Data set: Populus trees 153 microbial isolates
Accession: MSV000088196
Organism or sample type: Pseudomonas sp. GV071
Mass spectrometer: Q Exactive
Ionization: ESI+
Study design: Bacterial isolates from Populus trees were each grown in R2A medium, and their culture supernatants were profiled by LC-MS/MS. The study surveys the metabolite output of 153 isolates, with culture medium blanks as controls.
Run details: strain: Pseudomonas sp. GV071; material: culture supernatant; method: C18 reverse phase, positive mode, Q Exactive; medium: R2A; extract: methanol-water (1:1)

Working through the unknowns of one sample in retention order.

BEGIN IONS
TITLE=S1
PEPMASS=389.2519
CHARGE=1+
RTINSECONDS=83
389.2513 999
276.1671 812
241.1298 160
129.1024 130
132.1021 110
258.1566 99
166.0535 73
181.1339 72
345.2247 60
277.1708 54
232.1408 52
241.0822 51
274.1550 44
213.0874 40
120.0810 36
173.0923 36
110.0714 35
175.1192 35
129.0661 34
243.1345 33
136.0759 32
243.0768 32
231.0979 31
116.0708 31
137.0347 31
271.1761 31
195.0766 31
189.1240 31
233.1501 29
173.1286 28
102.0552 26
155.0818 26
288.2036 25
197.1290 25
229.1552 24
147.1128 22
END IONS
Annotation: Likely formula C16H32N6O5 ([M+H]+, ion C16H33N6O5+). Likely class: Polypeptides.
Peak formulas, by exact mass: 110.0714 C5H8N3+ | 129.0661 C5H9N2O2+ | 132.1021 C6H14NO2+ | 173.0923 C7H13N2O3+ | 175.1192 C6H15N4O2+ | 181.1339 C10H17N2O+ | 213.0874 C9H13N2O4+ | 232.1408 C8H18N5O3+ | 241.1298 C10H17N4O3+ | 258.1566 C10H20N5O3+ | 274.1550 C15H20N3O2+ | 276.1671 C10H22N5O4+ | 345.2247 C14H29N6O4+ (loss of C2H4O) | 389.2513 C16H33N6O5+ (precursor)

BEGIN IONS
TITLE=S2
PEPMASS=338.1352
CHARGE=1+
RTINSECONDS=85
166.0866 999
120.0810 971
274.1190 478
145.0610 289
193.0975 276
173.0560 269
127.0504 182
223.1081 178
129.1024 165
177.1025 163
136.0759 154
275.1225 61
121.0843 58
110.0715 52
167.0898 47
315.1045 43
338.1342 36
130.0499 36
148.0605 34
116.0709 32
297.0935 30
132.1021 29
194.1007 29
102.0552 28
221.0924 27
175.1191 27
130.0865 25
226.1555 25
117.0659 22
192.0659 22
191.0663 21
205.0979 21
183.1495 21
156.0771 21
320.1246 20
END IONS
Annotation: [M+H]+ of C15H19N3O6; a weak lead is Asp-Gly-Phe, NC(CC(=O)O)C(=O)NCC(=O)NC(Cc1ccccc1)C(=O)O or something close to it.
Peak formulas, by exact mass: 110.0715 C5H8N3+ | 127.0504 C5H7N2O2+ | 136.0759 C8H10NO+ | 145.0610 C5H9N2O3+ | 166.0866 C9H12NO2+ | 173.0560 C6H9N2O4+ | 177.1025 C10H13N2O+ | 193.0975 C10H13N2O2+ | 223.1081 C11H15N2O3+ | 274.1190 C14H16N3O3+ (loss of CH2O2 + H2O) | 338.1342 C15H20N3O6+ (precursor)
Ranked candidates for C15H19N3O6 [M+H]+: Asp-Gly-Phe, NC(CC(=O)O)C(=O)NCC(=O)NC(Cc1ccccc1)C(=O)O 0.63 | something else 0.37

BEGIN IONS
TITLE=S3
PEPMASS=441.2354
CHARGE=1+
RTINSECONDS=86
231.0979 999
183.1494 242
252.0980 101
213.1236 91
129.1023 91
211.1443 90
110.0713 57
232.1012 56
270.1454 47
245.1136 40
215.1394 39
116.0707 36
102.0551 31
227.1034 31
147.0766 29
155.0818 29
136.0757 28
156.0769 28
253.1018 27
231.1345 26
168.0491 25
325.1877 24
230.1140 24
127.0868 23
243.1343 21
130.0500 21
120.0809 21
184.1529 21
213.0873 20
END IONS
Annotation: Low-mass fragments fit 110.0713 C5H8N3+. Formula candidates: C20H33N4O7+ (92% of fragment height). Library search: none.

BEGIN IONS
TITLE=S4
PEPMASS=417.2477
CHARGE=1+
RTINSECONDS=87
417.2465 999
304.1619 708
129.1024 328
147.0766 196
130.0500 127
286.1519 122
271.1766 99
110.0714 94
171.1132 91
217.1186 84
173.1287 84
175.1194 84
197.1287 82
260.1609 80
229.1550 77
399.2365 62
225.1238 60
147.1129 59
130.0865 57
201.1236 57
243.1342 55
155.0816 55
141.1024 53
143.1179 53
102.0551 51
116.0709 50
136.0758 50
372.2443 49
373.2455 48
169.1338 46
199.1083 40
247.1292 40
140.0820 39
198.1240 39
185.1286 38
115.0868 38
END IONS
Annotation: Tentative composition C17H33N6O6+.
Peak formulas, by exact mass: 102.0551 C4H8NO2+ | 110.0714 C5H8N3+ | 115.0868 C5H11N2O+ | 116.0709 C5H10NO2+ | 130.0500 C5H8NO3+ | 130.0865 C6H12NO2+ | 136.0758 C8H10NO+ | 140.0820 C6H10N3O+ | 141.1024 C7H13N2O+ | 143.1179 C7H15N2O+ | 147.0766 C5H11N2O3+ | 147.1129 C6H15N2O2+ | 155.0816 C7H11N2O2+ | 169.1338 C9H17N2O+ | 171.1132 C8H15N2O2+ | 173.1287 C8H17N2O2+ | 175.1194 C6H15N4O2+ | 185.1286 C9H17N2O2+ | 197.1287 C10H17N2O2+ | 198.1240 C9H16N3O2+ | 199.1083 C9H15N2O3+ | 201.1236 C9H17N2O3+ | 217.1186 C9H17N2O4+ | 225.1238 C11H17N2O3+ | 229.1550 C11H21N2O3+ | 243.1342 C11H19N2O4+ | 247.1292 C10H19N2O5+ | 260.1609 C11H22N3O4+ | 271.1766 C12H23N4O3+ | 286.1519 C11H20N5O4+ | 304.1619 C11H22N5O5+ | 399.2365 C17H31N6O5+ (loss of H2O) | 417.2465 C17H33N6O6+ (precursor)

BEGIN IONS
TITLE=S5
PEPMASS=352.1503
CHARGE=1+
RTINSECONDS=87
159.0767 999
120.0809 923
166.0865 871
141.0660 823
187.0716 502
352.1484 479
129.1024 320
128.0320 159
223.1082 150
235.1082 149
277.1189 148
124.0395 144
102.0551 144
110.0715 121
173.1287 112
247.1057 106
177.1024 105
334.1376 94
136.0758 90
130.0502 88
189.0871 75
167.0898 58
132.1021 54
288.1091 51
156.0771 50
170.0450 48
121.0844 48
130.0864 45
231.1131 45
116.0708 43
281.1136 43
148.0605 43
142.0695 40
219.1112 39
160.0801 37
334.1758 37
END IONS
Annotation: [M+H]+ of C16H21N3O6; a weak lead is Gly-Glu-Phe, NCC(=O)NC(CCC(=O)O)C(=O)NC(Cc1ccccc1)C(=O)O or something close to it.
Peak formulas, by exact mass: 102.0551 C4H8NO2+ | 110.0715 C5H8N3+ | 116.0708 C5H10NO2+ | 124.0395 C6H6NO2+ | 130.0502 C5H8NO3+ | 130.0864 C6H12NO2+ | 132.1021 C6H14NO2+ | 136.0758 C8H10NO+ | 141.0660 C6H9N2O2+ | 148.0605 C5H10NO4+ | 156.0771 C6H10N3O2+ | 159.0767 C6H11N2O3+ | 166.0865 C9H12NO2+ | 170.0450 C7H8NO4+ | 173.1287 C8H17N2O2+ | 177.1024 C10H13N2O+ | 187.0716 C7H11N2O4+ | 189.0871 C7H13N2O4+ | 223.1082 C11H15N2O3+ | 231.1131 C13H15N2O2+ | 235.1082 C12H15N2O3+ | 277.1189 C14H17N2O4+ (loss of C2H5NO2) | 281.1136 C13H17N2O5+ (loss of C3H5NO) | 352.1484 C16H22N3O6+ (precursor)
Ranked candidates for C16H21N3O6 [M+H]+: Gly-Glu-Phe, NCC(=O)NC(CCC(=O)O)C(=O)NC(Cc1ccccc1)C(=O)O 0.64 | Glu-Gly-Phe, NC(CCC(=O)O)C(=O)NCC(=O)NC(Cc1ccccc1)C(=O)O 0.04 | something else 0.32

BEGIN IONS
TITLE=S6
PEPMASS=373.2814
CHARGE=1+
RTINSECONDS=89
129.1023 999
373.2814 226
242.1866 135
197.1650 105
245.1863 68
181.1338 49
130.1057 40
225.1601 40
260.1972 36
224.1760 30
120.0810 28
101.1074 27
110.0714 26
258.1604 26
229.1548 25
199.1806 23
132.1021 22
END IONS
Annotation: [M+H]+ of C18H36N4O4; a weak lead is Leu-Lys-Leu, CC(C)CC(N)C(=O)NC(CCCCN)C(=O)NC(CC(C)C)C(=O)O or something close to it.
Peak formulas, by exact mass: 181.1338 C10H17N2O+ | 197.1650 C11H21N2O+ | 242.1866 C12H24N3O2+ | 245.1863 C12H25N2O3+ | 373.2814 C18H37N4O4+ (precursor)

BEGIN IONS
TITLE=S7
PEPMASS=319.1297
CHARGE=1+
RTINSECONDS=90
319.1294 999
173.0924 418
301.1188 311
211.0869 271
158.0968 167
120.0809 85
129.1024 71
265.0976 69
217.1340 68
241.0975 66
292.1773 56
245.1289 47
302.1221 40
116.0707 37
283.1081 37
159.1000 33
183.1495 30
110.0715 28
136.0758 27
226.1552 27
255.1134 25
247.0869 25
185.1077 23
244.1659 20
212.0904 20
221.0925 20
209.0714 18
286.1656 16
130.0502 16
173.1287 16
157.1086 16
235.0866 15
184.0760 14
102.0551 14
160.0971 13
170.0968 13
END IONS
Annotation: Tentative composition C16H19N2O5+.
Peak formulas, by exact mass: 116.0707 C5H10NO2+ | 136.0758 C8H10NO+ | 158.0968 C11H12N+ | 173.0924 C7H13N2O3+ | 185.1077 C12H13N2+ | 209.0714 C13H9N2O+ | 211.0869 C13H11N2O+ | 217.1340 C13H17N2O+ | 221.0925 C11H13N2O3+ (loss of C5H6O2) | 241.0975 C14H13N2O2+ (loss of C2H6O3) | 245.1289 C14H17N2O2+ (loss of C2H2O3) | 247.0869 C16H11N2O+ (loss of H8O4) | 255.1134 C15H15N2O2+ (loss of CH2O2 + H2O) | 265.0976 C16H13N2O2+ (loss of 3 H2O) | 283.1081 C16H15N2O3+ (loss of 2 H2O) | 301.1188 C16H17N2O4+ (loss of H2O) | 319.1294 C16H19N2O5+ (precursor)

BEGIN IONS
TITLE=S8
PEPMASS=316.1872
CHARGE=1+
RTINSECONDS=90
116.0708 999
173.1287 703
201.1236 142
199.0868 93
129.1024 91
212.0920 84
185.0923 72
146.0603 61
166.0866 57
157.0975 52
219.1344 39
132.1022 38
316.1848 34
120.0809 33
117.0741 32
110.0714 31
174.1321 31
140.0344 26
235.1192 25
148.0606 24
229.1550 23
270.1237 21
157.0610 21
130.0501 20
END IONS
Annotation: [M+H]+ of C14H25N3O5; a weak lead is Leu-Ser-Pro, CC(C)CC(N)C(=O)NC(CO)C(=O)N1CCCC1C(=O)O or something close to it. Likely class: Carboxylic acids and derivatives.
Peak formulas, by exact mass: 116.0708 C5H10NO2+ | 146.0603 C9H8NO+ | 157.0975 C7H13N2O2+ | 166.0866 C9H12NO2+ | 173.1287 C8H17N2O2+ | 185.0923 C8H13N2O3+ | 199.0868 C12H11N2O+ | 201.1236 C9H17N2O3+ | 212.0920 C10H14NO4+ | 316.1848 C14H26N3O5+ (precursor)

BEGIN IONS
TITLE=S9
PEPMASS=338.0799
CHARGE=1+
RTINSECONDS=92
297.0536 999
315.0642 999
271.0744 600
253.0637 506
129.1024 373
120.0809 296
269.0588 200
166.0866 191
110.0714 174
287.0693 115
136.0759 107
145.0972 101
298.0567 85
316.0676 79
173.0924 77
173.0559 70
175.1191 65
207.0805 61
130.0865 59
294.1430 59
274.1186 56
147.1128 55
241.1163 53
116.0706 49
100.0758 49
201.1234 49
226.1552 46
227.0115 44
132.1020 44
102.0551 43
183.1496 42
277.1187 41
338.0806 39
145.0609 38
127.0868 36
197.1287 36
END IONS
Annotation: Low-mass fragments fit 173.0924 C7H13N2O3+, 173.0559 C6H9N2O4+, 166.0866 C9H12NO2+, 136.0759 C8H10NO+, 130.0865 C6H12NO2+, 110.0714 C5H8N3+. Possible markers: 110.0714 (histidine immonium). No formula scored well. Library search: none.

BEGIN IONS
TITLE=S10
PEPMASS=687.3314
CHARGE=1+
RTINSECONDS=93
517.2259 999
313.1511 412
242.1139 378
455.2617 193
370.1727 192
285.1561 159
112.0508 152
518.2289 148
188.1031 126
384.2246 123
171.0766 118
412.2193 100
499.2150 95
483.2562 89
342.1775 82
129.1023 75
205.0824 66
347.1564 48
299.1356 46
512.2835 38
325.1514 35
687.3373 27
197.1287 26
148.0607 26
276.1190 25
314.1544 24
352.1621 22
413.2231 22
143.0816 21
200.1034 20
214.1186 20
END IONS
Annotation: Likely formula C28H46N8O12 ([M+H]+, ion C28H47N8O12+).
Peak formulas, by exact mass: 112.0508 C4H6N3O+ | 171.0766 C7H11N2O3+ | 188.1031 C7H14N3O3+ | 205.0824 C7H13N2O5+ | 242.1139 C10H16N3O4+ | 285.1561 C12H21N4O4+ | 370.1727 C15H24N5O6+ | 499.2150 C20H31N6O9+ | 517.2259 C20H33N6O10+ | 687.3373 C28H47N8O12+ (precursor)

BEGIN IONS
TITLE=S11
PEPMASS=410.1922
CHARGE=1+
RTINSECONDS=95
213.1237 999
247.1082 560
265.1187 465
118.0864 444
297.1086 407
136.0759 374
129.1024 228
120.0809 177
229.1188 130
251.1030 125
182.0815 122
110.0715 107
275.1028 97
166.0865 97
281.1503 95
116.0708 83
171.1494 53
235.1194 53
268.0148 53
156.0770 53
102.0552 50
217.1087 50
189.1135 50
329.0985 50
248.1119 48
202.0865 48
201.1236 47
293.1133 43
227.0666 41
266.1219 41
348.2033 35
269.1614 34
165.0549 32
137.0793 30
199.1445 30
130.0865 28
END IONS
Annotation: [M+H]+ of C19H27N3O7; a weak lead is Glu-Tyr-Val, CC(C)C(NC(=O)C(Cc1ccc(O)cc1)NC(=O)C(N)CCC(=O)O)C(=O)O or something close to it.
Peak formulas, by exact mass: 102.0552 C4H8NO2+ | 110.0715 C5H8N3+ | 116.0708 C5H10NO2+ | 118.0864 C5H12NO2+ | 136.0759 C8H10NO+ | 156.0770 C6H10N3O2+ | 166.0865 C9H12NO2+ | 171.1494 C9H19N2O+ | 182.0815 C9H12NO3+ | 201.1236 C9H17N2O3+ | 202.0865 C12H12NO2+ | 213.1237 C10H17N2O3+ | 227.0666 C9H11N2O5+ | 229.1188 C10H17N2O4+ | 247.1082 C13H15N2O3+ | 251.1030 C12H15N2O4+ | 265.1187 C13H17N2O4+ | 275.1028 C14H15N2O4+ | 281.1503 C14H21N2O4+ | 293.1133 C14H17N2O5+ | 297.1086 C13H17N2O6+
Ranked candidates for C19H27N3O7 [M+H]+: Glu-Tyr-Val, CC(C)C(NC(=O)C(Cc1ccc(O)cc1)NC(=O)C(N)CCC(=O)O)C(=O)O 0.29 | something else 0.71

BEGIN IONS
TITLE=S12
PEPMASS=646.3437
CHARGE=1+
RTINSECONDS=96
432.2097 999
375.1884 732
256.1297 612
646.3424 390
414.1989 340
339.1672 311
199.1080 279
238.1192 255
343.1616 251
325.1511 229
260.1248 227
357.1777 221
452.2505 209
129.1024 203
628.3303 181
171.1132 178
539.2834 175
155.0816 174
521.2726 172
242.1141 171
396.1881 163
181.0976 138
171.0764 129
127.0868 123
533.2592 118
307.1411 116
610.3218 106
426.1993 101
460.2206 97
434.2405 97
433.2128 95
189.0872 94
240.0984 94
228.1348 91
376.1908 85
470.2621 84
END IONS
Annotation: Likely formula C27H47N7O11 ([M+H]+, ion C27H48N7O11+).
Peak formulas, by exact mass: 127.0868 C6H11N2O+ | 155.0816 C7H11N2O2+ | 171.0764 C7H11N2O3+ | 171.1132 C8H15N2O2+ | 181.0976 C9H13N2O2+ | 189.0872 C7H13N2O4+ | 199.1080 C9H15N2O3+ | 228.1348 C10H18N3O3+ | 238.1192 C11H16N3O3+ | 240.0984 C10H14N3O4+ | 242.1141 C10H16N3O4+ | 256.1297 C11H18N3O4+ | 307.1411 C14H19N4O4+ | 325.1511 C14H21N4O5+ | 339.1672 C15H23N4O5+ | 343.1616 C14H23N4O6+ | 357.1777 C15H25N4O6+ | 375.1884 C15H27N4O7+ | 426.1993 C18H28N5O7+ | 432.2097 C17H30N5O8+ | 470.2621 C21H36N5O7+ | 539.2834 C24H39N6O8+ | 610.3218 C27H44N7O9+ (loss of 2 H2O) | 628.3303 C27H46N7O10+ (loss of H2O) | 646.3424 C27H48N7O11+ (precursor)

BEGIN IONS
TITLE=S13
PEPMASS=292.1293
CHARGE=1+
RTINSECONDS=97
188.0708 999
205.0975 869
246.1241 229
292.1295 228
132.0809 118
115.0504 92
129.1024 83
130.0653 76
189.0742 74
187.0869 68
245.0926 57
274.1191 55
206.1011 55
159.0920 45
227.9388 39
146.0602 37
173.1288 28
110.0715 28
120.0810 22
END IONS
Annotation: Likely NC(CO)C(=O)NC(Cc1c[nH]c2ccccc12)C(=O)O or a close isomer (C14H17N3O4, [M+H]+). Likely class: Carboxylic acids and derivatives.
Peak formulas, by exact mass: 115.0504 C4H7N2O2+ | 130.0653 C9H8N+ | 132.0809 C9H10N+ | 159.0920 C10H11N2+ | 187.0869 C11H11N2O+ | 188.0708 C11H10NO2+ | 205.0975 C11H13N2O2+ (loss of C3H5NO2) | 245.0926 C13H13N2O3+ (loss of CH5NO) | 246.1241 C13H16N3O2+ (loss of CH2O2) | 274.1191 C14H16N3O3+ (loss of H2O) | 292.1295 C14H18N3O4+ (precursor)
Ranked candidates for C14H17N3O4 [M+H]+: NC(CO)C(=O)NC(Cc1c[nH]c2ccccc12)C(=O)O 0.71 | something else 0.29

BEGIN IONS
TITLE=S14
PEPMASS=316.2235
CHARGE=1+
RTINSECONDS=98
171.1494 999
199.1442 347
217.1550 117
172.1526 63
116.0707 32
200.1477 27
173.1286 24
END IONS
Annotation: Likely CC(C)C(N)C(=O)NC(C(=O)NC(C(=O)O)C(C)C)C(C)C or a close isomer (C15H29N3O4, [M+H]+).
Peak formulas, by exact mass: 171.1494 C9H19N2O+ | 199.1442 C10H19N2O2+ | 217.1550 C10H21N2O3+ (loss of C5H9NO)
Ranked candidates for C15H29N3O4 [M+H]+: CC(C)C(N)C(=O)NC(C(=O)NC(C(=O)O)C(C)C)C(C)C 0.71 | something else 0.29

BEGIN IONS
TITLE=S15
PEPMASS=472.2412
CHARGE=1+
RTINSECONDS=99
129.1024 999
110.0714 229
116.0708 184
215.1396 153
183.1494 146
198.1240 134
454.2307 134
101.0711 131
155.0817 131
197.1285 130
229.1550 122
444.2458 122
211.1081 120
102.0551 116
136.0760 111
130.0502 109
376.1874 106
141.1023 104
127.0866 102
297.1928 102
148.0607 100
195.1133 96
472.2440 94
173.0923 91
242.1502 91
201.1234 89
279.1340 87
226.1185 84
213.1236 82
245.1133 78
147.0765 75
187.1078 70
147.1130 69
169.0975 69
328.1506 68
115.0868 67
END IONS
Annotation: Tentative composition C20H34N5O8+. This scan alone may not settle the call.
Peak formulas, by exact mass: 101.0711 C4H9N2O+ | 102.0551 C4H8NO2+ | 110.0714 C5H8N3+ | 115.0868 C5H11N2O+ | 116.0708 C5H10NO2+ | 127.0866 C6H11N2O+ | 130.0502 C5H8NO3+ | 136.0760 C8H10NO+ | 141.1023 C7H13N2O+ | 147.0765 C5H11N2O3+ | 147.1130 C6H15N2O2+ | 148.0607 C5H10NO4+ | 155.0817 C7H11N2O2+ | 169.0975 C8H13N2O2+ | 173.0923 C7H13N2O3+ | 183.1494 C10H19N2O+ | 187.1078 C8H15N2O3+ | 195.1133 C10H15N2O2+ | 197.1285 C10H17N2O2+ | 198.1240 C9H16N3O2+ | 201.1234 C9H17N2O3+ | 211.1081 C10H15N2O3+ | 213.1236 C10H17N2O3+ | 215.1396 C10H19N2O3+ | 226.1185 C10H16N3O3+ | 229.1550 C11H21N2O3+ | 242.1502 C11H20N3O3+ | 245.1133 C10H17N2O5+ | 279.1340 C14H19N2O4+ | 297.1928 C14H25N4O3+ | 328.1506 C14H22N3O6+ | 376.1874 C19H26N3O5+ (loss of CH8N2O3) | 444.2458 C19H34N5O7+ (loss of CO) | 454.2307 C20H32N5O7+ (loss of H2O) | 472.2440 C20H34N5O8+ (precursor)

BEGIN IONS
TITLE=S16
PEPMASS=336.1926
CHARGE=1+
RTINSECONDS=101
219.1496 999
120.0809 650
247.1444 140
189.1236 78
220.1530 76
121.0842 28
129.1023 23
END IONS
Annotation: [M+H]+ of C17H25N3O4; a weak lead is Phe-Val-Ala, CC(NC(=O)C(NC(=O)C(N)Cc1ccccc1)C(C)C)C(=O)O or something close to it.
Peak formulas, by exact mass: 189.1236 C8H17N2O3+ | 219.1496 C13H19N2O+ | 247.1444 C14H19N2O2+ (loss of C3H7NO2)
Ranked candidates for C17H25N3O4 [M+H]+: Phe-Val-Ala, CC(NC(=O)C(NC(=O)C(N)Cc1ccccc1)C(C)C)C(=O)O 0.35 | something else 0.65
